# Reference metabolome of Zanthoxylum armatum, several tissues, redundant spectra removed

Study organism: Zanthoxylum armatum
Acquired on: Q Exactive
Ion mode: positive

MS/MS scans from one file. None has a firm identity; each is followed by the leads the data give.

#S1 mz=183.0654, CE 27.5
183.0655 95 C9H11O4+ precursor
165.0549 100 C9H9O3+
150.0314 4
141.0548 17 C7H9O3+
137.0599 65 C8H9O2+
123.0444 6 C7H7O2+
119.0495 11 C8H7O+
109.0653 13 C7H9O+
95.0498 9 C6H7O+
91.0549 11 C7H7+
81.0706 10 C6H9+
81.0343 8 C5H5O+
79.0550 5 C6H7+
68.9979 11 C3HO2+
[M+H]+ of C9H10O4, probably COc1cc(O)cc(O)c1C(C)=O. (p = 0.77).
Chance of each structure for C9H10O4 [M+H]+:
COc1cc(O)cc(O)c1C(C)=O (0.77)
COc1cc(O)cc(C(C)=O)c1O (0.04)
other (0.19)

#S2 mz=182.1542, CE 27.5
182.1542 100 C11H20NO+ precursor
153.1275 11 C10H17O+
151.1120 10 C10H15O+
138.1279 16 C9H16N+
135.1170 13 C10H15+
133.1014 26 C10H13+
126.0916 13 C7H12NO+
114.0918 14 C6H12NO+
109.1017 36 C8H13+
107.0860 13 C8H11+
81.0707 14 C6H9+
69.0707 49 C5H9+
67.0551 15 C5H7+
58.0297 26 C2H4NO+
Likely formula C11H19NO ([M+H]+, ion C11H20NO+). (p = 0.84)

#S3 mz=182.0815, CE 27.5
182.0815 17 C9H12NO3+ precursor
154.0865 100 C8H12NO2+
126.0917 16 C7H12NO+
98.9759 4
83.0737 11
Best ion formula, uncertain: C9H12NO3+. (p = 0.74).
Chance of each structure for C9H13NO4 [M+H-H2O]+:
1-(2-oxopropanoyl)piperidine-2-carboxylic acid, CC(=O)C(=O)N1CCCCC1C(=O)O (0.24)
other (0.76)
